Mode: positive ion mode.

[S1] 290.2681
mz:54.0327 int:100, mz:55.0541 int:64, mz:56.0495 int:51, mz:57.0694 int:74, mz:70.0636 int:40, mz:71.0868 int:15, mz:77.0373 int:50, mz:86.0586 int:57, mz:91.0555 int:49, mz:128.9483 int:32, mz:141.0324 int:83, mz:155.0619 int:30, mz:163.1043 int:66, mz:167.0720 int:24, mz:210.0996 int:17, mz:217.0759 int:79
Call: The ion is C16H36NO3+. A better scan would help confirm this. Retention 853 s.

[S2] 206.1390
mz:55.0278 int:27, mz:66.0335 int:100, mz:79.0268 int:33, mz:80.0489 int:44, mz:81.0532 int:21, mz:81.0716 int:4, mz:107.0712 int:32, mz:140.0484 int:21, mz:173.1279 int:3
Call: Tentative composition C9H20NO4+. Retention 853 s.
Peak formulas, by exact mass: 66.0335 C4H4N+; 80.0489 C5H6N+

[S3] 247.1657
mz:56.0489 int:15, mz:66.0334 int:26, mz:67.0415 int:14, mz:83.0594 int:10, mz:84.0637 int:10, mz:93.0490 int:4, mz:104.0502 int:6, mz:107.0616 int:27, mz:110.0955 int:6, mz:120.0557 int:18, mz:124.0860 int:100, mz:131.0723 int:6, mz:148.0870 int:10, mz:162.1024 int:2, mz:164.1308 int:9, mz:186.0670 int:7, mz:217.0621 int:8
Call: Tentative composition C12H19N6+. A better scan would help confirm this. Retention 854 s.
Peak formulas, by exact mass: 56.0489 C3H6N+; 66.0334 C4H4N+; 83.0594 C4H7N2+; 104.0502 C7H6N+; 110.0955 C7H12N+; 120.0557 C6H6N3+; 124.0860 C6H10N3+; 148.0870 C8H10N3+ (C4H9N3 lost)

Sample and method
Organism or sample type: Tunicata
Mass spectrometer: 6545 Q-TOF LC/MS
Preparation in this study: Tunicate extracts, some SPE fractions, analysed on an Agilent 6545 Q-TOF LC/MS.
Material: tunicate
Method: Agilent 6545 Q-TOF LC/MS
Study: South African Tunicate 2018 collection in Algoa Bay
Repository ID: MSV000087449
